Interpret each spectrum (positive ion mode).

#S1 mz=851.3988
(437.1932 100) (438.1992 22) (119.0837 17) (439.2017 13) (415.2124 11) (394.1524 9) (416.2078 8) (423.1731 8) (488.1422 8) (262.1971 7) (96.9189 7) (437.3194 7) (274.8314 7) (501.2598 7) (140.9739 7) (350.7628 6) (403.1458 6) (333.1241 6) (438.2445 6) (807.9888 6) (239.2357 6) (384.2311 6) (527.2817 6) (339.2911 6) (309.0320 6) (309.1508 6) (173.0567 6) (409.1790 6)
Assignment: Best ion formula, uncertain: C48H60NaO12+. A better scan would help confirm this. (p = 0.71). RT 6.1 min.
Peak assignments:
  173.0567 C9H10NaO2+
  239.2357 C16H31O+
  333.1241 C23H18NaO+
  339.2911 C21H39O3+
  415.2124 C24H31O6+
  439.2017 C31H28NaO+

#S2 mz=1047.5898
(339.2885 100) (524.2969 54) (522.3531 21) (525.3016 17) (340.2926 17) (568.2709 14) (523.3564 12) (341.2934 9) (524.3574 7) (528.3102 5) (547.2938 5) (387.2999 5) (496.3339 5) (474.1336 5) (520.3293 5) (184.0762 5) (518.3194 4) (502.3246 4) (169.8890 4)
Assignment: Best ion formula, uncertain: C48H93N2O18P2+. This ion alone may not settle the call. Some main peaks are unassigned, so the spectrum may be mixed. RT 6.7 min.

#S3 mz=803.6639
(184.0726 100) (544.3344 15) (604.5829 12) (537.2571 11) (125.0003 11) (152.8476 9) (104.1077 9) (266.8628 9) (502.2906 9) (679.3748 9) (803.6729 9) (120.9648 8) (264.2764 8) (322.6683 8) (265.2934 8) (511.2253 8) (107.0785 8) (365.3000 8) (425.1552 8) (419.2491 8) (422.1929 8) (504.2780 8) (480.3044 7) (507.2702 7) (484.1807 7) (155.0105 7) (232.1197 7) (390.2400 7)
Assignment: Probably SM 40:1;O3, C45H91N2O7P, as [M+H]+. (p = 0.73). RT 7.0 min.
Peak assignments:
  104.1077 C5H14NO+
  125.0003 C2H6O4P+
  155.0105 C3H8O5P+
  184.0726 C5H15NO4P+
  604.5829 C43H74N+

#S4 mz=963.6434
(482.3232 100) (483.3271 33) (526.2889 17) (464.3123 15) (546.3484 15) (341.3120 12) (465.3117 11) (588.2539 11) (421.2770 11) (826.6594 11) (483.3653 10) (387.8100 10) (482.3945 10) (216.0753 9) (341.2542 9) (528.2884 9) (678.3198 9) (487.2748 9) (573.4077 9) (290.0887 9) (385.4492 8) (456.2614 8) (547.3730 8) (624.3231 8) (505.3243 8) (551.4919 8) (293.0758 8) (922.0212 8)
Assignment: Best ion formula, uncertain: C46H97N2O14P2+. A better scan would help confirm this. (p = 0.80). RT 7.4 min.
Peak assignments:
  341.2542 C15H38N2O4P+
  482.3945 C25H57NO5P+
  573.4077 C30H57N2O8+
  588.2539 C20H48NO14P2+

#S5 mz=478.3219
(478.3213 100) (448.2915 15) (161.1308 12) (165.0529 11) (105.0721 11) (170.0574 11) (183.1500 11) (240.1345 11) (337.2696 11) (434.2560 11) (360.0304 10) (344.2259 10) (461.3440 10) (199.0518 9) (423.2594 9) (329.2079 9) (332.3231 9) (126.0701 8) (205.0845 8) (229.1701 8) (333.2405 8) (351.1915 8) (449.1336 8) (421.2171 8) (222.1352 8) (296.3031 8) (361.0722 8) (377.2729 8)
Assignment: Best ion formula, uncertain: C33H40N3+. A better scan would help confirm this. RT 7.7 min.

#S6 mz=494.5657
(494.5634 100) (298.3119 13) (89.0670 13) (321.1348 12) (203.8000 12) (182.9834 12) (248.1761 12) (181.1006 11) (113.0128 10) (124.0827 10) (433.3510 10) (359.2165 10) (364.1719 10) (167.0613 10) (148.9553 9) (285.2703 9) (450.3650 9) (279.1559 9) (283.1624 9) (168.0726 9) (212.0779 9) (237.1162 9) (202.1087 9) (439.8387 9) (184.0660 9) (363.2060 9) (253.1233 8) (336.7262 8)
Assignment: Best ion formula, uncertain: C34H72N+. A better scan would help confirm this. RT 8.2 min.

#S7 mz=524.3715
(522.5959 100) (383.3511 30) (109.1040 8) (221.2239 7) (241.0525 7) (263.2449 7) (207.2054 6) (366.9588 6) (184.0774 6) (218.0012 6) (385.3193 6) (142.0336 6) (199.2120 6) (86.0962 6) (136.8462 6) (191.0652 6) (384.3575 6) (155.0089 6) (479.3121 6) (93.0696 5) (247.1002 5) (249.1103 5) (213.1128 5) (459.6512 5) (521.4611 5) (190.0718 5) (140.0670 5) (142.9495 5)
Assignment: Best ion formula, uncertain: C26H55NO7P+. RT 8.5 min.

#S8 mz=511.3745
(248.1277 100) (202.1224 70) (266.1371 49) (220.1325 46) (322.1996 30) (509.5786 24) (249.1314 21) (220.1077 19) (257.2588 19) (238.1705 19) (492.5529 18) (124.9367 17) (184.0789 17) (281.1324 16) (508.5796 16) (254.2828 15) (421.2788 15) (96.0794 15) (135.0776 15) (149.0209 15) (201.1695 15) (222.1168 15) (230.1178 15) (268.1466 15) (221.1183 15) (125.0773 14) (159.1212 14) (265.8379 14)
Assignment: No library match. Candidate ion formulas, none certain: C28H51N2O6+ 0.25. RT 8.9 min.

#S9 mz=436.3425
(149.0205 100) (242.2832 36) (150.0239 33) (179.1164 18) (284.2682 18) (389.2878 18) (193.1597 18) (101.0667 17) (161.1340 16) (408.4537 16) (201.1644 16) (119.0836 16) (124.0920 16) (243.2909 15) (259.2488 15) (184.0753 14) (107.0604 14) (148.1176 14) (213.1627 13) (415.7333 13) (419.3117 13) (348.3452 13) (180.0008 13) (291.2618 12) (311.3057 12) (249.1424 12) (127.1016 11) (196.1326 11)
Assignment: Best ion formula, uncertain: C26H46NO4+. A better scan would help confirm this. Some main peaks are unassigned, so the spectrum may be mixed. RT 9.8 min.

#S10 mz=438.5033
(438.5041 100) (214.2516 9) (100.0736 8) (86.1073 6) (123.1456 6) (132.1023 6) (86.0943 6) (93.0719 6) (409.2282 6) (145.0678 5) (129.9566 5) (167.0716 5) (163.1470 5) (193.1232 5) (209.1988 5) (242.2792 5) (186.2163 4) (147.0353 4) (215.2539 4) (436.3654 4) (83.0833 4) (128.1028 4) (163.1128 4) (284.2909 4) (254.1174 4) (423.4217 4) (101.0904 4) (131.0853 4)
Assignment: Best ion formula, uncertain: C30H64N+. RT 10.0 min.

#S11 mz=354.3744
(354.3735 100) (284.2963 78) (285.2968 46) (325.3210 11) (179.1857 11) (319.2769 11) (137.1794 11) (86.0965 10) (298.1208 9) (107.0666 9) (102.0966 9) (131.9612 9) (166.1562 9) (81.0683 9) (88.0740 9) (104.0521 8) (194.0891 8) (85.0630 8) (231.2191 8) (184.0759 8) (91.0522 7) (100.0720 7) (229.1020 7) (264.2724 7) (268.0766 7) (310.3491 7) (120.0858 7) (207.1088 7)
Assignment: Likely formula C23H47NO ([M+H]+, ion C23H48NO+). RT 10.3 min.

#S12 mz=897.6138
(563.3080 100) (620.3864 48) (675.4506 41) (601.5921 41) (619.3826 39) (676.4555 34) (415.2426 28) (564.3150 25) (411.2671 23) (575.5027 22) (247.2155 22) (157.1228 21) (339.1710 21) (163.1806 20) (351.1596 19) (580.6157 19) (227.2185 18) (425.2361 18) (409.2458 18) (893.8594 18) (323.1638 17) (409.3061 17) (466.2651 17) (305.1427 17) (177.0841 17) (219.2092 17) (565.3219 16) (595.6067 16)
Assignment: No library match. No confident formula. Low-mass fragments fit 157.1228 C9H17O2+. RT 12.2 min.

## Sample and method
Species named by the depositors: Pseudomonas aeruginosa group
Mass spectrometer: maXis
Study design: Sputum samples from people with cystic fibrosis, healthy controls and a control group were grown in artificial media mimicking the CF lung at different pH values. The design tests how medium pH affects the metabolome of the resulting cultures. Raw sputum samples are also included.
Setting: pH 6.5
Material: sputum culture in artificial CF medium
Dataset: WinCF pH Experiments
Keywords: cystic fibrosis
Accession: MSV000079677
